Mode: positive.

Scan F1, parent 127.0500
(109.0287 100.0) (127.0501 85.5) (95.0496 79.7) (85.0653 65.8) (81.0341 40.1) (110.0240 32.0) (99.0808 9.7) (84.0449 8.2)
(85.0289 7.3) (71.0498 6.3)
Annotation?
Ion formula C5H7N2O2+; adduct and structure open. A better scan would help confirm this. RT 5.8 min.

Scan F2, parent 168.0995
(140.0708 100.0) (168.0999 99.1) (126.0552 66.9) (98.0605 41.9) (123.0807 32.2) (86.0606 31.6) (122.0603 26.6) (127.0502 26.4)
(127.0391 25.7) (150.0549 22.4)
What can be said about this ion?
Ion formula C7H15NNaO2+; adduct and structure open. Another ion of the same compound would help confirm this. Much of the strong signal is not assigned to this ion. RT 6.1 min.

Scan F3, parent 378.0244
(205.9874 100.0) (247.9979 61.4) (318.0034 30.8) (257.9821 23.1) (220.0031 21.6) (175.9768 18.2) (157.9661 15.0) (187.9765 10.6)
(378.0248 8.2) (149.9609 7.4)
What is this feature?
Reads as inorganic or metal-containing ion. RT 6.3 min.

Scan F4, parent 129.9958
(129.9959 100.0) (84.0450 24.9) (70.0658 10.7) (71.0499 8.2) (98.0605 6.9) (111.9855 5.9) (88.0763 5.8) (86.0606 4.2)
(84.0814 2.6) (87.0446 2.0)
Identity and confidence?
Precursor loses H2O to 111.9855. RT 5.9 min.

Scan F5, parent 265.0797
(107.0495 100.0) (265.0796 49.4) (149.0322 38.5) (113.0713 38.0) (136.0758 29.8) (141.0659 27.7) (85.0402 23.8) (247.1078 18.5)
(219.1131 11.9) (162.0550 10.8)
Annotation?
Likely Thymidine, Cc1cn(C2CC(O)C(CO)O2)c(=O)[nH]c1=O or a close isomer (C10H14N2O5, [M+Na]+). RT 5.9 min.
Chance of each structure for C10H14N2O5 [M+Na]+: Thymidine, Cc1cn(C2CC(O)C(CO)O2)c(=O)[nH]c1=O 0.37; Cc1cn(C2OCC(O)C2CO)c(=O)nc1O 0.03; something else 0.60
Peak assignments: 85.0402: C3H5N2O+; 107.0495: C7H7O+; 113.0713: C5H9N2O+; 136.0758: C8H10NO+; 141.0659: C6H9N2O2+; 149.0322: C5H6N2NaO2+; 162.0550: C9H8NO2+; 265.0796: C10H14N2NaO5+ precursor

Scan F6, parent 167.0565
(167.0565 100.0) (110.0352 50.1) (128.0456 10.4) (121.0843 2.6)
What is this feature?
[M+H]+ of C6H6N4O2; best candidate, uncertain: 1-Methylxanthine, Cn1c(=O)[nH]c2nc[nH]c2c1=O. RT 6.2 min.
Chance of each structure for C6H6N4O2 [M+H]+: 1-Methylxanthine, Cn1c(=O)[nH]c2nc[nH]c2c1=O 0.69; something else 0.31
Peak assignments: 110.0352: C4H4N3O+ loss of C2H3NO; 128.0456: C4H6N3O2+ loss of C2HN; 167.0565: C6H7N4O2+ precursor

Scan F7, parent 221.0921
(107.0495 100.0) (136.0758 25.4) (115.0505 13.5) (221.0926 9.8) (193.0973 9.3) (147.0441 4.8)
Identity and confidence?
Likely O=C1CNC(=O)C(Cc2ccc(O)cc2)N1 or a close isomer (C11H12N2O3, [M+H]+). RT 5.8 min.
Chance of each structure for C11H12N2O3 [M+H]+: O=C1CNC(=O)C(Cc2ccc(O)cc2)N1 0.72; 5-[(4-hydroxyphenyl)methyl]-1,3-diazinane-2,4-dione, O=C1NCC(Cc2ccc(O)cc2)C(=O)N1 0.03; something else 0.25
Peak assignments: 107.0495: C7H7O+; 115.0505: C4H7N2O2+; 136.0758: C8H10NO+ loss of C3H3NO2; 147.0441: C9H7O2+ loss of C2H6N2O; 193.0973: C10H13N2O2+ loss of CO; 221.0926: C11H13N2O3+ precursor

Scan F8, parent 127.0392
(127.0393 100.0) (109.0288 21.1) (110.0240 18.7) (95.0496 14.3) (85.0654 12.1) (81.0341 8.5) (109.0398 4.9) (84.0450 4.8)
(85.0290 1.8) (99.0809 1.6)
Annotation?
Ion formula C6H7O3+; adduct and structure open. RT 5.9 min.

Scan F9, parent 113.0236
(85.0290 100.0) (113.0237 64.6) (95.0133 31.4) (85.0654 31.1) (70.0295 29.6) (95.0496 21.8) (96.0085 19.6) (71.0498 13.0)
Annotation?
Best ion formula, uncertain: C5H5O3+. RT 6.2 min.
Peak assignments: 85.0290: C4H5O2+ loss of CO; 95.0133: C5H3O2+ loss of H2O; 113.0237: C5H5O3+ precursor

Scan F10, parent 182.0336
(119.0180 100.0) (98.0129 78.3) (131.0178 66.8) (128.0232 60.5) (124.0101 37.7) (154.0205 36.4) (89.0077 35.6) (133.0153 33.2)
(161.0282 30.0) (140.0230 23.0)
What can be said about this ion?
Precursor loses C2H2O to 140.0230. RT 6.2 min.

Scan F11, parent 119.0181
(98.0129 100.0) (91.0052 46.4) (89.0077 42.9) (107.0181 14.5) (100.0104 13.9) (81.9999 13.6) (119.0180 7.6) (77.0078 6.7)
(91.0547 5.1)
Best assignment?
Precursor loses CH2O to 89.0077. RT 6.3 min.

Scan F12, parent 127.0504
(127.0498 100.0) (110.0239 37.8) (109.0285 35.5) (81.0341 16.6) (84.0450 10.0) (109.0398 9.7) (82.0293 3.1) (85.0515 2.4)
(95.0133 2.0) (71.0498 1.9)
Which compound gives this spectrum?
[M+H]+ of C5H6N2O2; best candidate, uncertain: Thymine, Cc1cnc(O)nc1O. RT 6.2 min.
Chance of each structure for C5H6N2O2 [M+H]+: Thymine, Cc1cnc(O)nc1O 0.50; something else 0.50
Peak assignments: 71.0498: C4H7O+ loss of CN2O; 82.0293: C4H4NO+ loss of CH3NO; 84.0450: C4H6NO+ loss of HNCO; 109.0398: C5H5N2O+ loss of H2O; 110.0239: C5H4NO2+ loss of NH3; 127.0498: C5H7N2O2+ precursor

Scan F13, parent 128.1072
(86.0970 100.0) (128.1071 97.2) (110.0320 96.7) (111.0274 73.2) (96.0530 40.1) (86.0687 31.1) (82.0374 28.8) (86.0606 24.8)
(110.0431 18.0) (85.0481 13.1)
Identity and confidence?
Likely formula C7H13NO ([M+H]+, ion C7H14NO+). RT 6.0 min.

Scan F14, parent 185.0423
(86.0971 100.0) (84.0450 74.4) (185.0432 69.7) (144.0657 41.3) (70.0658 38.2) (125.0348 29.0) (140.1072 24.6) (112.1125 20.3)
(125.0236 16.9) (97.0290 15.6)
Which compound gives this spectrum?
Low-mass fragments fit 125.0348 C5H5N2O2+. RT 6.1 min.

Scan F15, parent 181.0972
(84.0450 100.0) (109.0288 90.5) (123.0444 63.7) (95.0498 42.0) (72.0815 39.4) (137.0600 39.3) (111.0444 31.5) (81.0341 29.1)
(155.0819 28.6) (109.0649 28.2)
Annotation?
Best ion formula, uncertain: C9H13N2O2+. RT 5.9 min.
Peak assignments: 72.0815: C4H10N+; 81.0341: C5H5O+; 84.0450: C4H6NO+ loss of C5H7NO; 95.0498: C6H7O+ loss of C3H6N2O; 109.0288: C6H5O2+ loss of C3H8N2; 109.0649: C7H9O+ loss of C2H4N2O; 111.0444: C6H7O2+ loss of C3H6N2; 123.0444: C7H7O2+ loss of C2H6N2; 137.0600: C8H9O2+ loss of CH4N2; 155.0819: C7H11N2O2+ loss of C2H2

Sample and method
Study organism: Streptomyces
Acquired on: Q Exactive
Genotype: wild type
Extract: methanol
Data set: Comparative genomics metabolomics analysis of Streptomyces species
